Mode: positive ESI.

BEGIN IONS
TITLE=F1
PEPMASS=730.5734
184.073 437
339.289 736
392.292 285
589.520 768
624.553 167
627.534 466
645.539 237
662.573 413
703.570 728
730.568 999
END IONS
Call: Ion formula probably C41H81NO7P+. Class: Glycerophospholipids. Retention time: 473 s.
Peak assignments: 184.073 C5H15NO4P+; 339.289 C21H39O3+; 589.520 C38H69O4+ (loss of C3H12NO3P); 627.534 C41H71O4+ (loss of H10NO3P); 730.568 C41H81NO7P+ precursor

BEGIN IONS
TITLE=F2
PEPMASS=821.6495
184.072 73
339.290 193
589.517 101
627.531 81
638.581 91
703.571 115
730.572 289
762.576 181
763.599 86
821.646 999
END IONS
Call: Probably SM 41:2;O2, C46H91N2O6P, as [M+Na]+. Retention time: 474 s.
Peak assignments: 762.576 C43H82NNaO6P+ (loss of C3H9N); 763.599 C44H85NaO6P+ (loss of C2H6N2); 821.646 C46H91N2NaO6P+ precursor

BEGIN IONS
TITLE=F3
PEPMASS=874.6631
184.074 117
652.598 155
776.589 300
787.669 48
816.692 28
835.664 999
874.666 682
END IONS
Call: Ion formula probably C52H93NO7P+. This scan alone may not settle the call. Retention time: 476 s.

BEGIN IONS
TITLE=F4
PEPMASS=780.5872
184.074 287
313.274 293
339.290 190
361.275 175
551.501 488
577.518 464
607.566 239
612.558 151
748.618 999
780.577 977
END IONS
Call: The ion is C45H83NO7P+. Class: Glycerophospholipids. This scan alone may not settle the call. Retention time: 477 s.
Peak assignments: 184.074 C5H15NO4P+; 313.274 C19H37O3+; 339.290 C21H39O3+; 361.275 C23H37O3+; 551.501 C35H67O4+; 577.518 C37H69O4+; 607.566 C39H75O4+ (loss of C6H8NO3P)

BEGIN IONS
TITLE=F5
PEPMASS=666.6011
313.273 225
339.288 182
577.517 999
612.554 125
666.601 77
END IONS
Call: Ion formula probably C41H80NO5+. Retention time: 487 s.
Peak assignments: 313.273 C19H37O3+; 339.288 C21H39O3+; 577.517 C37H69O4+ (loss of C4H11NO); 612.554 C37H74NO5+ (loss of C4H6); 666.601 C41H80NO5+ precursor

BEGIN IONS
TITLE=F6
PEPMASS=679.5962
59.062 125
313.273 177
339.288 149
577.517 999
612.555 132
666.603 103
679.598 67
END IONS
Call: Ion formula probably C41H79N2O5+. This ion alone may not settle the call. Retention time: 488 s.
Peak assignments: 313.273 C19H37O3+; 339.288 C21H39O3+; 577.517 C37H69O4+ (loss of C4H10N2O); 612.555 C37H74NO5+ (loss of C4H5N); 679.598 C41H79N2O5+ precursor

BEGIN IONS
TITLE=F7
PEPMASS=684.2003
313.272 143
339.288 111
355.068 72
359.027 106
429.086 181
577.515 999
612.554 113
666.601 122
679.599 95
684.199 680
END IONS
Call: Likely siloxane background ion. This scan alone may not settle the call. Retention time: 488 s.

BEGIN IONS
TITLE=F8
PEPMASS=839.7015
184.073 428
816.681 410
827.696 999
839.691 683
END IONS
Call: A weak lead: SM 44:3;O2, C49H95N2O6P, [M+H]+. Retention time: 488 s.
Peak assignments: 184.073 C5H15NO4P+; 839.691 C49H96N2O6P+ precursor

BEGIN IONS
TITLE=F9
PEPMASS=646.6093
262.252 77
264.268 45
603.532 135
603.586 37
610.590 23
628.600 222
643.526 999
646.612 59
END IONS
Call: The ion is C42H80NO3+. Much of the strong signal is not assigned to this ion. Retention time: 491 s.

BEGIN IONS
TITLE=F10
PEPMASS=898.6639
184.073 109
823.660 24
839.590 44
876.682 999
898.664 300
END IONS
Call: Ion formula probably C52H94NNaO7P+. This ion alone may not settle the call. Much of the strong signal is not assigned to this ion. Retention time: 497 s.

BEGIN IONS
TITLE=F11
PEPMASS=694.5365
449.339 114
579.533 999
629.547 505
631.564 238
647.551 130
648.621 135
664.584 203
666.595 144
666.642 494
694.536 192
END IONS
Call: Ion formula probably C37H77NO8P+. Retention time: 499 s.

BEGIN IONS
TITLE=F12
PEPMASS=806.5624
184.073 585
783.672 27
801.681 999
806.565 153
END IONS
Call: Ion formula probably C46H81NO8P+. Much of the strong signal is not assigned to this ion. Retention time: 499 s.

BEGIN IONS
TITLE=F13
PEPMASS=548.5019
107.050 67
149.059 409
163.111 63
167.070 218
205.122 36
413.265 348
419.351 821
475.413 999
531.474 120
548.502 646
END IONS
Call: [M+NH4]+ of C35H62O3; probably Irganox 1076, CCCCCCCCCCCCCCCCCCOC(=O)CCc1cc(C(C)(C)C)c(O)c(C(C)(C)C)c1 or a near isomer. Class: Fatty Acyls. Retention time: 501 s.
Ranked candidates for C35H62O3 [M+NH4]+: Irganox 1076, CCCCCCCCCCCCCCCCCCOC(=O)CCc1cc(C(C)(C)C)c(O)c(C(C)(C)C)c1 0.77; octadecyl 3-(2,3-ditert-butyl-4-hydroxyphenyl)propanoate, CCCCCCCCCCCCCCCCCCOC(=O)CCc1ccc(O)c(C(C)(C)C)c1C(C)(C)C 0.03; other 0.20
Peak assignments: 107.050 C7H7O+; 149.059 C9H9O2+; 163.111 C11H15O+; 167.070 C9H11O3+; 419.351 C27H47O3+ (loss of C8H19N); 475.413 C31H55O3+ (loss of C4H11N); 531.474 C35H63O3+ (loss of NH3); 548.502 C35H66NO3+ precursor

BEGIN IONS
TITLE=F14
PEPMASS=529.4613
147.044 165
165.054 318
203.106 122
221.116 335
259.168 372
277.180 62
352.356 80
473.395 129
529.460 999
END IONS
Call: [M+H]+ of C35H60O3; a weak lead is CCCCCCCCCCCCCCCCCCOC(=O)C=Cc1cc(C(C)(C)C)c(O)c(C(C)(C)C)c1 or something close to it. Retention time: 503 s.
Ranked candidates for C35H60O3 [M+H]+: CCCCCCCCCCCCCCCCCCOC(=O)C=Cc1cc(C(C)(C)C)c(O)c(C(C)(C)C)c1 0.67; other 0.33
Peak assignments: 147.044 C9H7O2+; 165.054 C9H9O3+; 203.106 C13H15O2+; 221.116 C13H17O3+; 259.168 C17H23O2+; 277.180 C17H25O3+; 473.395 C31H53O3+ (loss of C4H8); 529.460 C35H61O3+ precursor

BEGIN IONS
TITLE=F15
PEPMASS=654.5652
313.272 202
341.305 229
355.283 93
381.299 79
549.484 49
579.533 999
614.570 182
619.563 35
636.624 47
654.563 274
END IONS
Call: Ion formula probably C39H76NO6+. Retention time: 506 s.
Peak assignments: 313.272 C19H37O3+; 341.305 C21H41O3+; 355.283 C21H39O4+; 381.299 C23H41O4+; 549.484 C35H65O4+ (loss of C4H11NO2); 579.533 C37H71O4+ (loss of C2H5NO2); 654.563 C39H76NO6+ precursor

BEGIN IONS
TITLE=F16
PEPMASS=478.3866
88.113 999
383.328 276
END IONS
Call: The ion is C29H52NO4+. This scan alone may not settle the call. Retention time: 508 s.
Peak assignments: 88.113 C5H14N+; 383.328 C27H43O+ (loss of C2H9NO3)

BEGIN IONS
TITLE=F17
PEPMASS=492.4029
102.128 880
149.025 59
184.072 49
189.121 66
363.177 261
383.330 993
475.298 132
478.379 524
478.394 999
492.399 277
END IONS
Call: The ion is C30H54NO4+. This scan alone may not settle the call. Retention time: 508 s.

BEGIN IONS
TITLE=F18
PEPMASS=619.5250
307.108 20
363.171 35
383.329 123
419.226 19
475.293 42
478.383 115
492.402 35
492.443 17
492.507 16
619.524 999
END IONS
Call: Ion formula probably C37H72NaO5+. This scan alone may not settle the call. Retention time: 508 s.

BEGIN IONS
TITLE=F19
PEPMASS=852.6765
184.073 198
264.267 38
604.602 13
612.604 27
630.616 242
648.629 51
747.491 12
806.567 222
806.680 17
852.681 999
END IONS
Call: A weak lead: PC O-42:4, C50H94NO7P, [M+H]+. This scan alone may not settle the call. Retention time: 510 s.
Peak assignments: 184.073 C5H15NO4P+; 264.267 C18H34N+; 604.602 C40H78NO2+; 630.616 C42H80NO2+; 648.629 C42H82NO3+; 806.680 C49H93NO5P+ (loss of CH2O2); 852.681 C50H95NO7P+ precursor

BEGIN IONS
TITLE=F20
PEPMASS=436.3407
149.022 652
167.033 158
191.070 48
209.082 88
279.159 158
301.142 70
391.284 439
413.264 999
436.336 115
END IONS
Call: C26H46NO4+; most likely C26H42O4 as [M+NH4]+. No structure assigned. This scan alone may not settle the call. Retention time: 511 s.
Peak assignments: 149.022 C8H5O3+; 167.033 C8H7O4+; 191.070 C11H11O3+; 209.082 C11H13O4+; 279.159 C16H23O4+ (loss of C10H23N); 391.284 C24H39O4+ (loss of C2H7N)

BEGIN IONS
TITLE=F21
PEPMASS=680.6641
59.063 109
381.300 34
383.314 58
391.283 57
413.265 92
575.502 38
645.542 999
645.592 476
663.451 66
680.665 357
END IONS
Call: Likely inorganic or metal-containing ion. This scan alone may not settle the call. Retention time: 512 s.

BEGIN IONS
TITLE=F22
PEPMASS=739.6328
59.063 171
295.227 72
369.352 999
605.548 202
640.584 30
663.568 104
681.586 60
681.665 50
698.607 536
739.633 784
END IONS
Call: Ion formula probably C47H83N2O4+. This ion alone may not settle the call. Retention time: 514 s.
Peak assignments: 295.227 C18H31O3+; 369.352 C27H45+; 605.548 C39H73O4+ (loss of C8H10N2); 663.568 C45H75O3+ (loss of C2H8N2O); 698.607 C45H80NO4+ (loss of C2H3N); 739.633 C47H83N2O4+ precursor

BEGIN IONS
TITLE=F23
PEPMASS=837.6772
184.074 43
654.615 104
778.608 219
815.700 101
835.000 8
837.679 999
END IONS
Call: Probably SM 42:1;O2, C47H95N2O6P, as [M+Na]+. Retention time: 514 s.
Peak assignments: 778.608 C44H86NNaO6P+ (loss of C3H9N); 837.679 C47H95N2NaO6P+ precursor

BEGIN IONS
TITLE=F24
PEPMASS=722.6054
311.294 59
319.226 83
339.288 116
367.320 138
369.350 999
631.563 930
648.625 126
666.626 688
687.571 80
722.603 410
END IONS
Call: C47H80NO4+; most likely C47H76O4 as [M+NH4]+. No structure assigned. This scan alone may not settle the call. Retention time: 518 s.
Peak assignments: 311.294 C20H39O2+; 319.226 C20H31O3+; 339.288 C21H39O3+; 367.320 C23H43O3+; 369.350 C27H45+; 631.563 C41H75O4+ (loss of C6H5N); 687.571 C47H75O3+ (loss of H2O + NH3); 722.603 C47H80NO4+ precursor

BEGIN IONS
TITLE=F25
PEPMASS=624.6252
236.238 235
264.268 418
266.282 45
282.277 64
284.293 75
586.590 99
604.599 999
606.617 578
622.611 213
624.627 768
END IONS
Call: The ion is C40H82NO3+. Retention time: 519 s.
Peak assignments: 236.238 C16H30N+; 264.268 C18H34N+; 266.282 C18H36N+; 282.277 C18H36NO+; 284.293 C18H38NO+; 606.617 C40H80NO2+ (loss of H2O); 624.627 C40H82NO3+ precursor

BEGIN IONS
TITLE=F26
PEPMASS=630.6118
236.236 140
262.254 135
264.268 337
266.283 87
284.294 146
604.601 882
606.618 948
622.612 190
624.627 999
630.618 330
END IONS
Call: Ion formula probably C42H80NO2+. This scan alone may not settle the call. Retention time: 519 s.

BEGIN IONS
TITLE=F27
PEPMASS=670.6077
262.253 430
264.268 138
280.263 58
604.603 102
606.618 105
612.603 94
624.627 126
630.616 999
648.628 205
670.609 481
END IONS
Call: A weak lead: Cer 42:2;O2, C42H81NO3, [M+Na]+. Retention time: 519 s.
Peak assignments: 262.253 C18H32N+; 264.268 C18H34N+; 606.618 C40H80NO2+ (loss of C2HNaO); 670.609 C42H81NNaO3+ precursor

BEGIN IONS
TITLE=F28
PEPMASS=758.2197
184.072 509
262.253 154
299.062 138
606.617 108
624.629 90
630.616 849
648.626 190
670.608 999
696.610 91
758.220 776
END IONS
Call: Likely siloxane background ion. This scan alone may not settle the call. Retention time: 519 s.

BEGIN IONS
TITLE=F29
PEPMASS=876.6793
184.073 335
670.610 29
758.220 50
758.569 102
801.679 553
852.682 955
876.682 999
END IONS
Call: Ion formula probably C52H95NO7P+. Retention time: 520 s.

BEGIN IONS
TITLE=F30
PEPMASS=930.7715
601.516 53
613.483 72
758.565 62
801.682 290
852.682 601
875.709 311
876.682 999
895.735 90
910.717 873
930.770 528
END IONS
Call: The ion is C57H104NO8+. This scan alone may not settle the call. Much of the strong signal is not assigned to this ion. Retention time: 520 s.

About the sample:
Run type: pooled QC
Study: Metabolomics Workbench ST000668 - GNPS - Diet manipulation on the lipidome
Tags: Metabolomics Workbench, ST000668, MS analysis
